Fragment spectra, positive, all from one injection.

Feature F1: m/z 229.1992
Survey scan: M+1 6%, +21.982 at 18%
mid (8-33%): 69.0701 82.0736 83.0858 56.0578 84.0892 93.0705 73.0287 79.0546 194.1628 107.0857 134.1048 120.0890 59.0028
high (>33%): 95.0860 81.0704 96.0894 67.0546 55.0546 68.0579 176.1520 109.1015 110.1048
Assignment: The ion is C13H26NO2+. What was isolated is the M+1 isotope of that ion. Eluted at 9.3 min. Collision energy 35.

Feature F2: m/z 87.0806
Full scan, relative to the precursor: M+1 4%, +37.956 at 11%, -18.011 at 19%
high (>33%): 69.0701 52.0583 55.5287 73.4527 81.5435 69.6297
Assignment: The ion is C5H11O+. This scan alone may not settle the call. Much of the strong signal is not assigned to this ion. Eluted at 9.1 min. Collision energy 35.

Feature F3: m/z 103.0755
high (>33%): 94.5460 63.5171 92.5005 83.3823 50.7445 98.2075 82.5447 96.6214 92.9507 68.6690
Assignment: Best ion formula, uncertain: C5H11O2+. This scan alone may not settle the call. Much of the strong signal is not assigned to this ion. Eluted at 9.1 min. Collision energy 35.

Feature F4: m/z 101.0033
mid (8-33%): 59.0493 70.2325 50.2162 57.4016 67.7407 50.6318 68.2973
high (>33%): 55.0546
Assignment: The ion is C2H6NaOS+. Another ion of the same compound would help confirm this. Much of the strong signal is not assigned to this ion. The spectrum may be mixed. Eluted at 9.1 min. Collision energy 35.

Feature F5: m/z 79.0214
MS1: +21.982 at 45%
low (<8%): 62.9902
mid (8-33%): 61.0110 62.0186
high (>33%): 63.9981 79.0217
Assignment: Best structure, with high confidence: Dimethyl sulfoxide, C[S+](C)[O-] (C2H6OS, [M+H]+). Eluted at 9.2 min. Collision energy 35.
Possible structures for C2H6OS [M+H]+ (probability): 0.90 Dimethyl sulfoxide, C[S+](C)[O-]; 0.10 other
Peak assignments: 79.0217 = C2H7OS+ (precursor); 62.9902 = CH3OS+ (CH4 lost); 61.0110 = C2H5S+ (H2O lost)

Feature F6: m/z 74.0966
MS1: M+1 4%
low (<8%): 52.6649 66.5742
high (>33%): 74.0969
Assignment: Best ion formula, uncertain: C4H12N+. This scan alone may not settle the call. Eluted at 9.2 min. Collision energy 35.

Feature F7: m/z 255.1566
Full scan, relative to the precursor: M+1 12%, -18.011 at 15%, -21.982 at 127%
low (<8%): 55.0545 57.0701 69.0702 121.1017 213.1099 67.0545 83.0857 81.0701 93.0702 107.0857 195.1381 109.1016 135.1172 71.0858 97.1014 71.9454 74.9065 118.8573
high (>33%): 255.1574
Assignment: Ion C12H24NaO4+, likely [M+Na]+ of C12H24O4; structure open. This scan alone may not settle the call. Eluted at 9.2 min. Collision energy 35.
Peak assignments: 255.1574 = C12H24NaO4+ (precursor); 213.1099 = C9H18NaO4+ (C3H6 lost); 195.1381 = C12H19O2+ (H5NaO2 lost); 135.1172 = C10H15+; 121.1017 = C9H13+; 109.1016 = C8H13+; 107.0857 = C8H11+; 97.1014 = C7H13+; 93.0702 = C7H9+; 83.0857 = C6H11+; 81.0701 = C6H9+; 71.0858 = C5H11+; 69.0702 = C5H9+; 67.0545 = C5H7+; 57.0701 = C4H9+; 55.0545 = C4H7+

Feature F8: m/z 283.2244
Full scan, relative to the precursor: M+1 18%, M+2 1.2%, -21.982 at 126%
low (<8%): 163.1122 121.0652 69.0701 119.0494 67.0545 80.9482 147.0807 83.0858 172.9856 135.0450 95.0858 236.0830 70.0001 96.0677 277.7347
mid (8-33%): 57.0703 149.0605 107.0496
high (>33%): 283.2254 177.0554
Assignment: The ion is C15H32NaO3+. Another ion of the same compound would help confirm this. Eluted at 9.2 min. Collision energy 35.

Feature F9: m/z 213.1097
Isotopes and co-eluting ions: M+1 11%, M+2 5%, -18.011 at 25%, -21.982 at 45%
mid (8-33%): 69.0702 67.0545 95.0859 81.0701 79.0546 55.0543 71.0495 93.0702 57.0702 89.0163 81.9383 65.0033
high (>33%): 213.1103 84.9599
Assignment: Best ion formula, uncertain: C9H18NaO4+. Eluted at 9.2 min. Collision energy 35.
Peak assignments: 213.1103 = C9H18NaO4+ (precursor); 95.0859 = C7H11+; 93.0702 = C7H9+; 81.0701 = C6H9+; 79.0546 = C6H7+; 71.0495 = C4H7O+; 69.0702 = C5H9+; 67.0545 = C5H7+; 65.0033 = C4HO+; 57.0702 = C4H9+; 55.0543 = C4H7+

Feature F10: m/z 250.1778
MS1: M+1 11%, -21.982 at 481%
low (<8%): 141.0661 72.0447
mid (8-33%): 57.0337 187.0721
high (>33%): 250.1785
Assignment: Ion C13H25NNaO2+, likely [M+Na]+ of C13H25NO2; structure open. Another ion of the same compound would help confirm this. Eluted at 9.3 min. Collision energy 35.
Peak assignments: 250.1785 = C13H25NNaO2+ (precursor); 72.0447 = C3H6NO+; 57.0337 = C3H5O+

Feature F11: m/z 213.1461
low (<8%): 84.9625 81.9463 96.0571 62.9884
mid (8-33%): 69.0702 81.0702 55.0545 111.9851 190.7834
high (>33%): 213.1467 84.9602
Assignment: No confident match or formula. The spectrum may be mixed. Eluted at 9.2 min. Collision energy 35.

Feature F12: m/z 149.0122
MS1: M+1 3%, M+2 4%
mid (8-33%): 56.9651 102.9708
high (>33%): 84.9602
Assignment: Likely calcium adduct ion: CaC3H9O4+. Eluted at 9.2 min. Collision energy 35.

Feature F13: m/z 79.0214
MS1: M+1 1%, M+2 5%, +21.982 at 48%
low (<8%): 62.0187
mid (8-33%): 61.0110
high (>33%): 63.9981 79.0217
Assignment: Best structure, with high confidence: Dimethyl sulfoxide, C[S+](C)[O-] (C2H6OS, [M+H]+). Eluted at 9.1 min. Collision energy 35.
Possible structures for C2H6OS [M+H]+ (probability): 0.90 Dimethyl sulfoxide, C[S+](C)[O-]; 0.10 other
Peak assignments: 79.0217 = C2H7OS+ (precursor); 61.0110 = C2H5S+ (H2O lost)

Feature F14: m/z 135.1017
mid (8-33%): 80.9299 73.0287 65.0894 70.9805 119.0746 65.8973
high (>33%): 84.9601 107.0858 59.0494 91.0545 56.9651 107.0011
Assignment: Best ion formula, uncertain: C6H15O3+. Much of the strong signal is not assigned to this ion. The spectrum may be mixed. Eluted at 9.1 min. Collision energy 35.

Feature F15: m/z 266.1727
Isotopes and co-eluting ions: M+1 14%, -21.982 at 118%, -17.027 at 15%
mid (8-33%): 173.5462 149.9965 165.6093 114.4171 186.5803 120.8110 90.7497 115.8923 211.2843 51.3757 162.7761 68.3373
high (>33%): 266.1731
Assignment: The ion is C13H25NNaO3+. Another ion of the same compound would help confirm this. Much of the strong signal is not assigned to this ion. Eluted at 9.2 min. Collision energy 35.

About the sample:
Sample origin: Vibrio cholerae
Mass spectrometer: Thermo Fusion Orbitrap
Material: bacterial cells
Method: rp pos
Strain: N16961 background
Sample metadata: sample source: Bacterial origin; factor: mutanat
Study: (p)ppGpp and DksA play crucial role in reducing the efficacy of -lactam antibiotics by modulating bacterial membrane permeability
